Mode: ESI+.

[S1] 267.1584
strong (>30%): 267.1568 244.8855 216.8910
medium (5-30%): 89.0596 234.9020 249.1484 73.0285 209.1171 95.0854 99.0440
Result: Losses from the precursor: H2O to 249.1484. By mass alone: 99.0440 C5H7O2+, 95.0854 C7H11+, 89.0596 C4H9O2+, 73.0285 C3H5O2+. Retention time: 2.4 min.

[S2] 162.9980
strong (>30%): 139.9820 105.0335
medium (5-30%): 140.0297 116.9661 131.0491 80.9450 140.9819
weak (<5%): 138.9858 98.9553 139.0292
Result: Likely inorganic or metal-containing ion. A better scan would help confirm this. Retention time: 2.4 min.

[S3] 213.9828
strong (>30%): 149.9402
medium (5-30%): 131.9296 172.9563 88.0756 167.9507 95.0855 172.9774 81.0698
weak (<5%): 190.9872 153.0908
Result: No confident match or formula. Retention time: 2.4 min.

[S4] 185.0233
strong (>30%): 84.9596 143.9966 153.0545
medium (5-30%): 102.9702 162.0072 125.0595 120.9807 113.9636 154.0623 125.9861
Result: Not annotated. Retention time: 2.4 min.

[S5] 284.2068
strong (>30%): 89.0596 [C4H9O2+] 239.1489 [C10H23O6+] 133.0859 [C6H13O3+]
medium (5-30%): 253.0853 57.0702 [C4H9+] 95.0854 [C7H11+] 83.0855 [C6H11+] 71.0856 [C5H11+] 177.1115 81.0698 [C6H9+]
Result: C12H30NO6+; most likely C12H26O6 as [M+NH4]+. No structure assigned. Retention time: 2.4 min.

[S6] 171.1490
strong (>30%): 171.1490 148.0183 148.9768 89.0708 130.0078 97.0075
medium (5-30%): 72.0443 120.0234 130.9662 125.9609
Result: Best ion formula, uncertain: C9H19N2O+. A better scan would help confirm this. Much of the strong signal is not assigned to this ion. Retention time: 2.4 min.

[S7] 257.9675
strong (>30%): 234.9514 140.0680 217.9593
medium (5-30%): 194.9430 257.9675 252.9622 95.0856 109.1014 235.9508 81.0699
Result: Likely inorganic or metal-containing ion. A better scan would help confirm this. Retention time: 2.5 min.

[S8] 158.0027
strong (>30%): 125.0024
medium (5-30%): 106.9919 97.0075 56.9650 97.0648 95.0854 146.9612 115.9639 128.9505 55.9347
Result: Unknown. Retention time: 2.5 min.

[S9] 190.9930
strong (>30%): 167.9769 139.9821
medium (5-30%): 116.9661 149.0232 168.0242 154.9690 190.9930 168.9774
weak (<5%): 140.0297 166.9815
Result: Likely inorganic or metal-containing ion. Retention time: 2.5 min.

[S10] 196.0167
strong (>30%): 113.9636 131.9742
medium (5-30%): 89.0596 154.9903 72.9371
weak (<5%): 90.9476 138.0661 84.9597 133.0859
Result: Likely inorganic or metal-containing ion. Retention time: 2.5 min.

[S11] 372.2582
strong (>30%): 103.0389 [C4H7O3+] 89.0596 [C4H9O2+] 133.0858 [C6H13O3+] 327.2004 [C14H31O8+]
medium (5-30%): 90.9767 177.1118 [C8H17O4+] 87.0442 [C4H7O2+] 279.1431 147.0651 [C6H11O4+] 73.0285 [C3H5O2+]
Result: C16H38NO8+; most likely C16H34O8 as [M+NH4]+. No structure assigned. Retention time: 2.5 min.
Structure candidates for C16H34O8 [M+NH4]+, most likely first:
  CCOCCOCCOCCOCCOCCOCCOCCO: 13%
  not listed: 87%

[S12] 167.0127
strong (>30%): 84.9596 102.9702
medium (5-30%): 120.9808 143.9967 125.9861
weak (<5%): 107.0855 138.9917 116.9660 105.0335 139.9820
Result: Likely inorganic or metal-containing ion. Retention time: 2.5 min.

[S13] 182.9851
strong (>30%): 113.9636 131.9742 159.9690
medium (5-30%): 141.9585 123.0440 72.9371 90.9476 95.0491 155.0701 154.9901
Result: Likely inorganic or metal-containing ion. Retention time: 2.5 min.

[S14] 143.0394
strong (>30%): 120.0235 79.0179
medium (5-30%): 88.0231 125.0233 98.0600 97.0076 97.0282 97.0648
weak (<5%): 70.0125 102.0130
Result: By mass alone: 98.0600 C5H8NO+, 97.0648 C6H9O+. Retention time: 2.5 min.

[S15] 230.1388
strong (>30%): 230.1398 [precursor]
medium (5-30%): 95.0854 [C7H11+] 109.1010 [C8H13+] 81.0697 [C6H9+]
weak (<5%): 67.0542 [C5H7+] 212.1639 97.0648 [C6H9O+] 99.0439 [C5H7O2+] 147.1170 83.0854 [C6H11+]
Result: Best ion formula, uncertain: C11H20NO4+. A better scan would help confirm this. Retention time: 2.5 min.

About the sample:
MS platform: Q Exactive
Run type: blank
Method: C18 positive ESI Q Exactive Plus
Project: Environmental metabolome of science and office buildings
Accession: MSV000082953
